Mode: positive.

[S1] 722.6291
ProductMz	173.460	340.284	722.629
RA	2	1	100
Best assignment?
The ion is C42H85NNaO6+. This ion alone may not settle the call. Retention 566 s. Energy setting: 35.

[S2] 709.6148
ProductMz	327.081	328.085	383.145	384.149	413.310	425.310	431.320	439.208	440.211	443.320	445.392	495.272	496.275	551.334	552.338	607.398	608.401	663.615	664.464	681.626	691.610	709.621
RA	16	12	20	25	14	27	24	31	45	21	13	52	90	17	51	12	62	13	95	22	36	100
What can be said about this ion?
Unknown. Retention 566 s. Energy setting: 35.

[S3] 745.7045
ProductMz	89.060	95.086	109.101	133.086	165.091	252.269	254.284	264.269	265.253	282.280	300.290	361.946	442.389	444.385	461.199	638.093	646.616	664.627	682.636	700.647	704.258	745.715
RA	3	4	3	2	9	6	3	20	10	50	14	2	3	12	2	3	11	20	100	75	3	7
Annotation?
Neutral losses: C2H7N to 700.647. Tentative formulas, best first: C44H93N2O6+ (score 0.78, explains 86%). Assuming C44H93N2O6+: fragment formulas: 700.647 C42H86NO6+, 682.636 C42H84NO5+, 664.627 C42H82NO4+, 646.616 C42H80NO3+, 300.290 C18H38NO2+, 282.280 C18H36NO+, 265.253 C18H33O+, 264.269 C18H34N+, 252.269 C17H34N+, 165.091 C10H13O2+. Retention 567 s. Energy setting: 35.

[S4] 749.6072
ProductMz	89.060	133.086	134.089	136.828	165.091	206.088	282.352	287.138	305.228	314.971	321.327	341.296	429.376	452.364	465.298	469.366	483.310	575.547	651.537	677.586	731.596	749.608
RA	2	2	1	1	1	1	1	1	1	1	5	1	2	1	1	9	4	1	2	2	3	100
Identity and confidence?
Neutral losses: H2O to 731.596. Low-mass fragments fit 89.060 C4H9O2+. Commonly read as 89.060 (polyethylene glycol unit), though other structures fit. The spectrum may be mixed. Retention 567 s. Energy setting: 35.

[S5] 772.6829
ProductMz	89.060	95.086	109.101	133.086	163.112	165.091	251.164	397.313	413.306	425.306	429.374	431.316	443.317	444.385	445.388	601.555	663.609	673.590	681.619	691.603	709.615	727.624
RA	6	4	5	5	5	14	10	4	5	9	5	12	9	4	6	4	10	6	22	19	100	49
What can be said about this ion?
Likely formula C49H86O5 ([M+NH4]+, ion C49H90NO5+). Retention 567 s. Energy setting: 35.
Peak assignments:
- m/z 109.101 C8H13+
- m/z 163.112 C11H15O+
- m/z 165.091 C10H13O2+
- m/z 251.164 C15H23O3+
- m/z 413.306 C27H41O3+
- m/z 429.374 C29H49O2+
- m/z 431.316 C27H43O4+
- m/z 444.385 C29H50NO2+
- m/z 445.388 C26H53O5+
- m/z 601.555 C40H73O3+ (loss of C9H17NO2)
- m/z 663.609 C46H79O2+ (loss of C3H11NO3)
- m/z 673.590 C47H77O2+ (loss of C2H13NO3)
- m/z 681.619 C46H81O3+ (loss of C3H9NO2)
- m/z 691.603 C47H79O3+ (loss of C2H11NO2)
- m/z 709.615 C47H81O4+ (loss of C2H9NO)
- m/z 727.624 C47H83O5+ (loss of C2H7N)

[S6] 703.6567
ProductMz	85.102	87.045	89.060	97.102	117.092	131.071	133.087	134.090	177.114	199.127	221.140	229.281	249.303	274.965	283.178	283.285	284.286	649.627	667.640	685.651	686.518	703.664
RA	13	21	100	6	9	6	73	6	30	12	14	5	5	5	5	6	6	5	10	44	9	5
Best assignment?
Low-mass fragments fit 97.102 C7H13+, 87.045 C4H7O2+, 85.102 C6H13+. The spectrum may be mixed. Retention 568 s. Energy setting: 35.

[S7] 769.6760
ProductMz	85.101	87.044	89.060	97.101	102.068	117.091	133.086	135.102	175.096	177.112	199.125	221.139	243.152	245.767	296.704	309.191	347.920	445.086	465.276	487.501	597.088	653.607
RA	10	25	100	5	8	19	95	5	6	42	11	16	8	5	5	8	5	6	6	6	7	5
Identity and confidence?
Low-mass fragments fit 135.102 C6H15O3+, 117.091 C6H13O2+, 97.101 C7H13+, 89.060 C4H9O2+, 87.044 C4H7O2+, 85.101 C6H13+. Commonly read as 89.060 (polyethylene glycol unit), though other structures fit. The spectrum may be mixed. Retention 568 s. Energy setting: 35.

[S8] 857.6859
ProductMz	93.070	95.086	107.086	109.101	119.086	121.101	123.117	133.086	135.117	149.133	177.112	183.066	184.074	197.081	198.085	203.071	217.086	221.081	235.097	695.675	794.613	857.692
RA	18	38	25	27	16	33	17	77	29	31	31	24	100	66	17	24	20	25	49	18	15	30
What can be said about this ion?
Low-mass fragments fit 149.133 C11H17+, 135.117 C10H15+, 123.117 C9H15+, 121.101 C9H13+, 119.086 C9H11+, 109.101 C8H13+, 107.086 C8H11+, 95.086 C7H11+, 93.070 C7H9+. The spectrum may be mixed. Retention 569 s. Energy setting: 35.

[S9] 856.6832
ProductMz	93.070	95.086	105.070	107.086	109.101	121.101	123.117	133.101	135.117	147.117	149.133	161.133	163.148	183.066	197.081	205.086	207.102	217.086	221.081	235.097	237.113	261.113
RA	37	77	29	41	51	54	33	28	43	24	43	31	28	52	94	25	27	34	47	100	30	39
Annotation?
Low-mass fragments fit 163.148 C12H19+, 161.133 C12H17+, 149.133 C11H17+, 147.117 C11H15+, 135.117 C10H15+, 123.117 C9H15+, 121.101 C9H13+, 109.101 C8H13+, 107.086 C8H11+, 105.070 C8H9+, 95.086 C7H11+, 93.070 C7H9+. Retention 569 s. Energy setting: 35.

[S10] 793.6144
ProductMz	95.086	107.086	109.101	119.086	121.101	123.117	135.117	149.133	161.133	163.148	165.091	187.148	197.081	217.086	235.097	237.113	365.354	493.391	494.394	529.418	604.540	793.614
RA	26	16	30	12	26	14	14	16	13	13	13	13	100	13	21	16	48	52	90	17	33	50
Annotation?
Best ion formula, uncertain: C49H86KO5+. This ion alone may not settle the call. Retention 570 s. Energy setting: 35.
Peak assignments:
- m/z 95.086 C7H11+
- m/z 107.086 C8H11+
- m/z 109.101 C8H13+
- m/z 119.086 C9H11+
- m/z 121.101 C9H13+
- m/z 123.117 C9H15+
- m/z 135.117 C10H15+
- m/z 149.133 C11H17+
- m/z 161.133 C12H17+
- m/z 163.148 C12H19+
- m/z 165.091 C10H13O2+
- m/z 187.148 C14H19+
- m/z 197.081 C10H13O4+
- m/z 217.086 C13H13O3+
- m/z 235.097 C13H15O4+
- m/z 237.113 C13H17O4+
- m/z 493.391 C30H53O5+
- m/z 529.418 C36H58K+
- m/z 793.614 C49H86KO5+ (precursor)

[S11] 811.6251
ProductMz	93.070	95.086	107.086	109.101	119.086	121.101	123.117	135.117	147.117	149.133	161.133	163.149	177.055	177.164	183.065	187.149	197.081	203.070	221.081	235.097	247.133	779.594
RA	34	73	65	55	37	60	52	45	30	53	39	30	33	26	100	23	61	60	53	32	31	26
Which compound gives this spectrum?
Low-mass fragments fit 163.149 C12H19+, 161.133 C12H17+, 149.133 C11H17+, 147.117 C11H15+, 135.117 C10H15+, 123.117 C9H15+, 121.101 C9H13+, 119.086 C9H11+, 109.101 C8H13+, 107.086 C8H11+, 95.086 C7H11+, 93.070 C7H9+. Retention 570 s. Energy setting: 35.

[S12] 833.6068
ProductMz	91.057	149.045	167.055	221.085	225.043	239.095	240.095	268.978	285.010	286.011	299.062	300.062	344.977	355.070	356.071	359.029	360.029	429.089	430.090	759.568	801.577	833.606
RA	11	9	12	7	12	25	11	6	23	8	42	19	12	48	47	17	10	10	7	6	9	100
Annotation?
Likely siloxane background ion. The spectrum may be mixed. Retention 571 s. Energy setting: 35.

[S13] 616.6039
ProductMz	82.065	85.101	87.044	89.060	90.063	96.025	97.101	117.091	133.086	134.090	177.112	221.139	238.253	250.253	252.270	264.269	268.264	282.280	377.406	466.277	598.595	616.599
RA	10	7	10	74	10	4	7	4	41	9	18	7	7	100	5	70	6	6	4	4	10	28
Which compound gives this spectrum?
A weak lead: Cer 41:2;O2, C41H79NO3, [M+H-H2O]+. A better scan would help confirm this. The spectrum may be mixed. Retention 575 s. Energy setting: 35.
Peak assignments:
- m/z 82.065 C5H8N+
- m/z 85.101 C6H13+
- m/z 87.044 C4H7O2+
- m/z 97.101 C7H13+
- m/z 238.253 C16H32N+
- m/z 250.253 C17H32N+
- m/z 252.270 C17H34N+
- m/z 264.269 C18H34N+
- m/z 268.264 C17H34NO+
- m/z 282.280 C18H36NO+
- m/z 616.599 C41H78NO2+ (precursor)

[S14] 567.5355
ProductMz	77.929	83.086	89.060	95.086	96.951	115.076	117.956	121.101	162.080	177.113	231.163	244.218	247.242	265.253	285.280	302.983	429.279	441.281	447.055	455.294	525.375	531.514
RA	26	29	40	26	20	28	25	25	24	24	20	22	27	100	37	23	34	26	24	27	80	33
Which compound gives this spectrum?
Best ion formula, uncertain: C36H71O4+. Retention 575 s. Energy setting: 35.
Peak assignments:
- m/z 83.086 C6H11+
- m/z 95.086 C7H11+
- m/z 115.076 C6H11O2+
- m/z 121.101 C9H13+
- m/z 247.242 C18H31+
- m/z 265.253 C18H33O+
- m/z 285.280 C18H37O2+
- m/z 531.514 C36H67O2+ (loss of 2 H2O)

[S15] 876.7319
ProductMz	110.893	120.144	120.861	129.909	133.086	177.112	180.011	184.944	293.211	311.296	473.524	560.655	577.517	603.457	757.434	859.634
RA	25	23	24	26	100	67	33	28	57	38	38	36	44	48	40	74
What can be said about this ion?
The ion is C53H98NO8+. A better scan would help confirm this. Retention 575 s. Energy setting: 35.

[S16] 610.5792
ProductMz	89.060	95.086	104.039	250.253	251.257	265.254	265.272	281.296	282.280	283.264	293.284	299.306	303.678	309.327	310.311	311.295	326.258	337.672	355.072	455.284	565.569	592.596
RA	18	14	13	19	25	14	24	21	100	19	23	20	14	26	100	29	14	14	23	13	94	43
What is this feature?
Likely the lipid Cer 38:1;O3 (C38H75NO4, [M+H]+). Retention 576 s. Energy setting: 35.

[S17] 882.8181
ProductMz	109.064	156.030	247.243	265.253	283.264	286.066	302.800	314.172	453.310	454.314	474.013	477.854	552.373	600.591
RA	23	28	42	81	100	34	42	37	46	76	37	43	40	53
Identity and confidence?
Best ion formula, uncertain: C54H108NO7+. A better scan would help confirm this. Retention 577 s. Energy setting: 35.

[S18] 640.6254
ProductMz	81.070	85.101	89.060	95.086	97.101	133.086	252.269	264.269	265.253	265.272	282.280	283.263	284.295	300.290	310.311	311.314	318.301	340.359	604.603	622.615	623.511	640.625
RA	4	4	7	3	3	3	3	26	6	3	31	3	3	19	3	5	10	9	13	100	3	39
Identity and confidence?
Likely the lipid Cer 40:0;O3 (C40H81NO4, [M+H]+). Retention 577 s. Energy setting: 35.
Peak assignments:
- m/z 85.101 C6H13+
- m/z 264.269 C18H34N+
- m/z 265.253 C18H33O+
- m/z 282.280 C18H36NO+
- m/z 300.290 C18H38NO2+
- m/z 318.301 C18H40NO3+
- m/z 340.359 C22H46NO+
- m/z 604.603 C40H78NO2+ (loss of 2 H2O)
- m/z 622.615 C40H80NO3+ (loss of H2O)
- m/z 640.625 C40H82NO4+ (precursor)

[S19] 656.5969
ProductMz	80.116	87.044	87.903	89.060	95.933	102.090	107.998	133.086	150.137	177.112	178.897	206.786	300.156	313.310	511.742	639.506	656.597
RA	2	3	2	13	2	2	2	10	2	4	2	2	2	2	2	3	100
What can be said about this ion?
Likely the lipid Cer 41:2;O2 (C41H79NO3, [M+Na]+). This ion alone may not settle the call. The spectrum may be mixed. Retention 577 s. Energy setting: 35.
Peak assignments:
- m/z 87.044 C4H7O2+
- m/z 313.310 C20H41O2+
- m/z 656.597 C41H79NNaO3+ (precursor)

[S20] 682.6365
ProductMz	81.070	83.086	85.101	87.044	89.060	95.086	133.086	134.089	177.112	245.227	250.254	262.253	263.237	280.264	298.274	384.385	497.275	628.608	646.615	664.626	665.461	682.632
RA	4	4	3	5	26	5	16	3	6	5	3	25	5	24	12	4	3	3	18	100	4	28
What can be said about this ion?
Likely formula C42H83NO5 ([M+H]+, ion C42H84NO5+). The spectrum may be mixed. Retention 578 s. Energy setting: 35.
Peak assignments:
- m/z 81.070 C6H9+
- m/z 83.086 C6H11+
- m/z 87.044 C4H7O2+
- m/z 95.086 C7H11+
- m/z 245.227 C18H29+
- m/z 262.253 C18H32N+
- m/z 263.237 C18H31O+
- m/z 280.264 C18H34NO+
- m/z 298.274 C18H36NO2+
- m/z 384.385 C24H50NO2+
- m/z 646.615 C42H80NO3+ (loss of 2 H2O)
- m/z 664.626 C42H82NO4+ (loss of H2O)
- m/z 682.632 C42H84NO5+ (precursor)

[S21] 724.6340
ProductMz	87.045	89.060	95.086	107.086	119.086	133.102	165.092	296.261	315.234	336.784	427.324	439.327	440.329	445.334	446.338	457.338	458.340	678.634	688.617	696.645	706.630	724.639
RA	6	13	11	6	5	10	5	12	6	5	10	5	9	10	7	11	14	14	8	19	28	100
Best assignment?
Low-mass fragments fit 89.060 C4H9O2+, 87.045 C4H7O2+. Commonly read as 89.060 (polyethylene glycol unit), though other structures fit. Retention 578 s. Energy setting: 35.

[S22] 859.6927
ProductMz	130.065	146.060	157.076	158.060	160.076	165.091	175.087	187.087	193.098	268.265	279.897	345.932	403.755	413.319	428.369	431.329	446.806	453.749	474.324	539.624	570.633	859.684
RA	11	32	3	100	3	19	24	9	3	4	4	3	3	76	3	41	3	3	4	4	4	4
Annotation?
Low-mass fragments fit 165.091 C10H13O2+, 130.065 C9H8N+. Retention 579 s. Energy setting: 35.

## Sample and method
Species: Homo sapiens
MS platform: Obitrap ID-X Tribrid
Method: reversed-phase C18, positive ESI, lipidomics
Time: 219 days post-mortem
Material: tibial bone
Decomposition stage: Skeletonised
Clinical group: deceased body donor
Project: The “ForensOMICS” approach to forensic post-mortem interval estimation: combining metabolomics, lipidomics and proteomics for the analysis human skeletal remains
